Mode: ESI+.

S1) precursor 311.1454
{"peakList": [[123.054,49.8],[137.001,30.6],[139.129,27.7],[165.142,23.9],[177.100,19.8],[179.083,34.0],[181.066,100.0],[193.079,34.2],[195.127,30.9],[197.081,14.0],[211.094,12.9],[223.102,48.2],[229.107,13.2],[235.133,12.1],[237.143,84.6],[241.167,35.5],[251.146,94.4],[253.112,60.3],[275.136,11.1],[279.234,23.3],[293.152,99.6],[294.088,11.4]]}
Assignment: Best ion formula, uncertain: C14H24NaO6+. A better scan would help confirm this. Much of the strong signal is not assigned to this ion. Observed at 3.9 min.

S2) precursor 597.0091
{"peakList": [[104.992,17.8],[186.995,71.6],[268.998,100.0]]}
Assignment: Reads as salt cluster ion (C14H21O14Na8+). Observed at 3.9 min.

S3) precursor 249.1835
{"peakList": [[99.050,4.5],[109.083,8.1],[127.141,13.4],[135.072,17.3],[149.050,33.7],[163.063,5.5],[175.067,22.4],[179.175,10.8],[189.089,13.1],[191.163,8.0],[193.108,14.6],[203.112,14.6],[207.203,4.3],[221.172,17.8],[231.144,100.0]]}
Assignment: Best ion formula, uncertain: C16H25O2+. A better scan would help confirm this. Much of the strong signal is not assigned to this ion. Observed at 3.6 min.

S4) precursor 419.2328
{"peakList": [[251.046,35.0,"C12H12O4P+ (C12H24 lost)"],[307.108,100.0,"C16H20O4P+ (C8H16 lost)"],[363.171,90.4,"C20H28O4P+ (C4H8 lost)"],[419.232,6.2,"C24H36O4P+ (precursor)"]]}
Assignment: Tentatively CC(C)(C)c1ccc(OP(=O)(O)Oc2ccccc2C(C)(C)C)c(C(C)(C)C)c1 or a related isomer (C24H35O4P, [M+H]+). Observed at 3.0 min.
Chance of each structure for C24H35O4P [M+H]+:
CC(C)(C)c1ccc(OP(=O)(O)Oc2ccccc2C(C)(C)C)c(C(C)(C)C)c1, p=20%
CC(C)(C)c1ccc(OP(=O)(O)Oc2ccc(C(C)(C)C)cc2C(C)(C)C)cc1 (in silico), p=5%
not listed, p=75%

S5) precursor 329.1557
{"peakList": [[98.984,5.1],[123.041,10.8,"C5H8NaO2+"],[125.020,2.4,"C4H6NaO3+"],[137.057,17.3,"C6H10NaO2+ (C8H16O5 lost)"],[138.065,4.6],[139.073,5.7,"C6H12NaO2+ (C8H14O5 lost)"],[164.920,7.8],[165.051,2.8,"C7H10NaO3+ (C7H16O4 lost)"],[181.083,12.5,"C8H14NaO3+ (C6H12O4 lost)"],[183.062,23.9,"C7H12NaO4+ (C7H14O3 lost)"],[195.099,5.7,"C9H16NaO3+ (C5H10O4 lost)"],[197.078,17.3,"C8H14NaO4+ (C6H12O3 lost)"],[197.114,18.6,"C9H18NaO3+ (C5H8O4 lost)"],[239.088,2.7,"C10H16NaO5+ (C4H10O2 lost)"],[255.120,47.6,"C11H20NaO5+ (C3H6O2 lost)"],[255.156,13.7,"C12H24NaO4+ (C2H2O3 lost)"],[269.172,3.7],[329.157,100.0,"C14H26NaO7+ (precursor)"]]}
Assignment: Best ion formula, uncertain: C14H26NaO7+. Another ion of the same compound would help confirm this. Observed at 3.8 min.

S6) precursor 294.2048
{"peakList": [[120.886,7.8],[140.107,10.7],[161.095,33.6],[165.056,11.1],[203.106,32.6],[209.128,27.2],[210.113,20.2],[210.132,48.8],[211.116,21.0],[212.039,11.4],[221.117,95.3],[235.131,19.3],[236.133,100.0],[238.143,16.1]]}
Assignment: Best ion formula, uncertain: C17H28NO3+. Observed at 3.8 min.

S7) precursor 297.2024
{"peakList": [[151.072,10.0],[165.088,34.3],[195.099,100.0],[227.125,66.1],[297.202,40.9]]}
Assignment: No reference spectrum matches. Formula candidates: C15H30NaO4+, score 0.20. Observed at 3.9 min.

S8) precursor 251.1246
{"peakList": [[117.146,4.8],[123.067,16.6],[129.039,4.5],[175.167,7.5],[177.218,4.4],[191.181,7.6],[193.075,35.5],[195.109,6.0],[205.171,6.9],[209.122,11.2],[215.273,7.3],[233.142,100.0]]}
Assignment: Best ion formula, uncertain: C12H20NaO4+. A better scan would help confirm this. Much of the strong signal is not assigned to this ion. Observed at 3.9 min.

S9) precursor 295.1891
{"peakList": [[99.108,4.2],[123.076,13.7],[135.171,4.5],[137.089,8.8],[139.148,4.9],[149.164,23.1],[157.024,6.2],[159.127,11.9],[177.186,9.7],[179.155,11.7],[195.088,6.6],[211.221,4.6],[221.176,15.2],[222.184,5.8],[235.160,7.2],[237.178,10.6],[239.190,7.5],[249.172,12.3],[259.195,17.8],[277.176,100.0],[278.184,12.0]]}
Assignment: Best ion formula, uncertain: C17H27O4+. Observed at 3.7 min.

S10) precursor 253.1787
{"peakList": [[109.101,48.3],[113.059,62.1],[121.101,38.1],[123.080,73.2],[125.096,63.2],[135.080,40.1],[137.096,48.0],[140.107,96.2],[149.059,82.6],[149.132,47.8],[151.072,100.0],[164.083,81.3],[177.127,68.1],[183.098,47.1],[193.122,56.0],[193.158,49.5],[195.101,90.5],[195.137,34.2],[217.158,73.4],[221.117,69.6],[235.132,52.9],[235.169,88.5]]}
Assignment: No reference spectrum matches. No confident formula. Losses from the precursor: H2O to 235.169, 2 H2O to 217.158, C2H4O2 to 193.158. By mass alone: 149.132 C11H17+, 137.096 C9H13O+, 135.080 C9H11O+, 125.096 C8H13O+, 123.080 C8H11O+, 121.101 C9H13+, 113.059 C6H9O2+, 109.101 C8H13+. Observed at 3.7 min.

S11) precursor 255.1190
{"peakList": [[104.992,17.3],[123.041,30.1,"C5H8NaO2+ (C6H12O3 lost)"],[137.057,5.7,"C6H10NaO2+ (C5H10O3 lost)"],[138.065,6.0],[181.083,95.8,"C8H14NaO3+ (C3H6O2 lost)"],[197.114,4.9,"C9H18NaO3+ (C2H2O2 lost)"],[255.119,100.0,"C11H20NaO5+ (precursor)"]]}
Assignment: Best ion formula, uncertain: C11H20NaO5+. Observed at 3.8 min.

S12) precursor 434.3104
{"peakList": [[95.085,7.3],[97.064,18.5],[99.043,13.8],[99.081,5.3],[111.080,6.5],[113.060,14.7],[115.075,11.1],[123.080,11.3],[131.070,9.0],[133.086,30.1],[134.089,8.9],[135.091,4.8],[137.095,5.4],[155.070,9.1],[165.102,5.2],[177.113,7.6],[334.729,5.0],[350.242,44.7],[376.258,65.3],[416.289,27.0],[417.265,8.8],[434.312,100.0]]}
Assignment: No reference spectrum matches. Formula candidates: C23H40N5O3+, score 0.16. By mass alone: 165.102 C9H13N2O+, 135.091 C8H11N2+, 133.086 C6H13O3+, 123.080 C8H11O+, 115.075 C6H11O2+, 113.060 C6H9O2+, 99.081 C6H11O+, 95.085 C7H11+. Possible markers: 133.086 (polyethylene glycol unit). Observed at 3.7 min.

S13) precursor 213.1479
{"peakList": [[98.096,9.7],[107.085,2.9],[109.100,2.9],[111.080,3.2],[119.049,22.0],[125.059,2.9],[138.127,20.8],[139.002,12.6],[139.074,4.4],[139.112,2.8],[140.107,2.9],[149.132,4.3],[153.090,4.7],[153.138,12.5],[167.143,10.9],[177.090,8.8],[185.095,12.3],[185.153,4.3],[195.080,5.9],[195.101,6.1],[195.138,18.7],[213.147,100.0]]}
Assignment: Ion C12H21O3+, likely [M+H]+ of C12H20O3; structure open. Observed at 3.7 min.

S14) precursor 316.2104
{"peakList": [[102.091,13.6,"C5H12NO+"],[123.117,3.8,"C9H15+ (C7H15NO5 lost)"],[128.107,0.6,"C7H14NO+ (C9H16O4 lost)"],[159.065,0.6,"C7H11O4+ (C9H19NO lost)"],[176.091,3.6,"C7H14NO4+ (C9H16O lost)"],[184.169,1.0,"C11H22NO+ (C5H8O4 lost)"],[216.123,13.3,"C10H18NO4+ (C6H12O lost)"],[316.211,100.0,"C16H30NO5+ (precursor)"]]}
Assignment: Tentatively COC(=O)CCC(=O)OCCN1C(C)(C)CC(O)CC1(C)C or a related isomer (C16H29NO5, [M+H]+). Observed at 3.7 min.
Chance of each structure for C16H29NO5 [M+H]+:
COC(=O)CCC(=O)OCCN1C(C)(C)CC(O)CC1(C)C, p=37%
C=C(CC(=O)OC)OOCCN1C(C)(C)CC(O)CC1(C)C, p=7%
COC(=O)CCC(=O)OCCN1C(C)(C)CCC(O)C1(C)C, p=5%
not listed, p=51%

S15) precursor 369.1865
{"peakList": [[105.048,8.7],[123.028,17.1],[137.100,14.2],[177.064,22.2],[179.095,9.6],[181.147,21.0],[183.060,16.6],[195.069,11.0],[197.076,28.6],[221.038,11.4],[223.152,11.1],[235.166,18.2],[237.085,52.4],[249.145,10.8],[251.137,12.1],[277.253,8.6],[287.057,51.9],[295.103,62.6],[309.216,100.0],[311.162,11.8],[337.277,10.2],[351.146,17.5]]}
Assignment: Best ion formula, uncertain: C17H30NaO7+. A better scan would help confirm this. Much of the strong signal is not assigned to this ion. Observed at 3.8 min.

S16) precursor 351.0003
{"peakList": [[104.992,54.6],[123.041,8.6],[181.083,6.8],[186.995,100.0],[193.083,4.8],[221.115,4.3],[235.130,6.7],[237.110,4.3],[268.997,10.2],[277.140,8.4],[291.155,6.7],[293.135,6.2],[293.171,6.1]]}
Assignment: Reads as salt cluster ion (C8H12O8Na5+). Observed at 3.9 min.

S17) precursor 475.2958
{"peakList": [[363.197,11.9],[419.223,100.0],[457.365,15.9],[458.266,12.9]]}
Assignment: Ion formula C28H44O4P+; adduct and structure open. A better scan would help confirm this. Much of the strong signal is not assigned to this ion. Observed at 3.3 min.

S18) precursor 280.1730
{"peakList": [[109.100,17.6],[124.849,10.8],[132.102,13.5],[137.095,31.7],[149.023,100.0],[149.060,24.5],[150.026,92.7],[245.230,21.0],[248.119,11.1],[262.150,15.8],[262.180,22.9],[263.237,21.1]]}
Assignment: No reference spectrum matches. No confident formula. By mass alone: 109.100 C8H13+. Observed at 3.7 min.

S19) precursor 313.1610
{"peakList": [[123.041,6.8,"C5H8NaO2+ (C9H18O4 lost)"],[137.057,2.8,"C6H10NaO2+ (C8H16O4 lost)"],[138.065,6.1],[181.083,40.2,"C8H14NaO3+ (C6H12O3 lost)"],[183.062,20.9,"C7H12NaO4+ (C7H14O2 lost)"],[195.099,8.7,"C9H16NaO3+ (C5H10O3 lost)"],[197.078,3.6,"C8H14NaO4+ (C6H12O2 lost)"],[197.114,1.7,"C9H18NaO3+ (C5H8O3 lost)"],[239.125,2.7,"C11H20NaO4+ (C3H6O2 lost)"],[255.120,8.2,"C11H20NaO5+ (C3H6O lost)"],[313.161,100.0,"C14H26NaO6+ (precursor)"]]}
Assignment: Ion C14H26NaO6+, likely [M+Na]+ of C14H26O6; structure open. Observed at 3.8 min.

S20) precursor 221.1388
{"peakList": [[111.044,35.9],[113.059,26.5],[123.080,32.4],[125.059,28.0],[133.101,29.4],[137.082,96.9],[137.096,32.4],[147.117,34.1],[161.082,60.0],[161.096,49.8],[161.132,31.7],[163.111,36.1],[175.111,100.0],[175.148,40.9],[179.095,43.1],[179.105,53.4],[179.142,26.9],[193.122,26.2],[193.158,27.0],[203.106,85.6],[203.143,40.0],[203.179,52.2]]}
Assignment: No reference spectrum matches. No confident formula. By mass alone: 163.111 C11H15O+, 161.132 C12H17+. Observed at 3.2 min.

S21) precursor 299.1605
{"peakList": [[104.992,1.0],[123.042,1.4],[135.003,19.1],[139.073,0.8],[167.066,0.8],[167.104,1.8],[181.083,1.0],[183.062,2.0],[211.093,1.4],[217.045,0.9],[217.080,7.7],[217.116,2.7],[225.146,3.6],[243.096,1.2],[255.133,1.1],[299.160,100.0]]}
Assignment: Ion formula C17H24NaO3+; adduct and structure open. Another ion of the same compound would help confirm this. Observed at 3.9 min.

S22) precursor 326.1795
{"peakList": [[133.049,16.7,"C5H9O4+ (C8H19NO4 lost)"],[133.086,100.0,"C6H13O3+ (C7H15NO5 lost)"],[177.075,7.1,"C7H13O5+ (C6H15NO3 lost)"],[177.112,13.8,"C8H17O4+ (C5H11NO4 lost)"],[221.101,41.7,"C9H17O6+ (C4H11NO2 lost)"],[221.138,11.7,"C10H21O5+ (C3H7NO3 lost)"],[309.153,36.4,"C13H25O8+ (NH3 lost)"]]}
Assignment: Tentatively 1,3,6,9,12,15,18-heptaoxacycloicosan-2-one, O=C1OCCOCCOCCOCCOCCOCCO1 or a related isomer (C13H24O8, [M+NH4]+). Observed at 3.6 min.
Chance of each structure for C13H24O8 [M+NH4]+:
1,3,6,9,12,15,18-heptaoxacycloicosan-2-one, O=C1OCCOCCOCCOCCOCCOCCO1, p=45%
1,4,7,10,13,16-hexaoxacyclooctadecane-2-carboxylic acid, O=C(O)C1COCCOCCOCCOCCOCCO1, p=5%
not listed, p=50%

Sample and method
Source: Homo sapiens
MS platform: LTQ Orbitrap Velos
Time: 12 h
Method: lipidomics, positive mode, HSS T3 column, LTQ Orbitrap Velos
Treatment: mock infection
Extract: MPLEx chloroform phase (lipids)
Material: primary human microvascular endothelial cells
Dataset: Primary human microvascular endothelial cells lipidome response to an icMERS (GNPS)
Tags: omics, lipidomics, MERS-CoV
